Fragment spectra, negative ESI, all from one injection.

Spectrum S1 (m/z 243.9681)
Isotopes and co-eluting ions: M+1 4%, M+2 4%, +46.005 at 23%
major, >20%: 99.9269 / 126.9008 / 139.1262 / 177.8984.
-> Reads as inorganic or metal-containing ion. (p = 0.65). RT 10.5 min. CE 53.

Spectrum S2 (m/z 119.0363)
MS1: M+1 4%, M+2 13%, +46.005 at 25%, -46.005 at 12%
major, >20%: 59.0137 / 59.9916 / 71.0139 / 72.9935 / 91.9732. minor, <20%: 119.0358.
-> The ion at 59.0137 would be the monomer if this is a proton-bound dimer. Formula: undetermined. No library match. RT 10.4 min. CE 53.

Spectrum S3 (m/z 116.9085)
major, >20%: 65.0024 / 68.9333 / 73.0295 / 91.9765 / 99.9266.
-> Reads as inorganic or metal-containing ion. (p = 0.65) The spectrum may be mixed. RT 10.4 min. CE 53.

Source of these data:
Species: Rattus norvegicus
Acquired on: Thermo Q Exactive Orbitrap
Dose: 15 mg/kg/day
Health: control (group housed)
Time: 3 weeks treatment
Treatment: fluoxetine
Material: serum
Run details: group: Control
Data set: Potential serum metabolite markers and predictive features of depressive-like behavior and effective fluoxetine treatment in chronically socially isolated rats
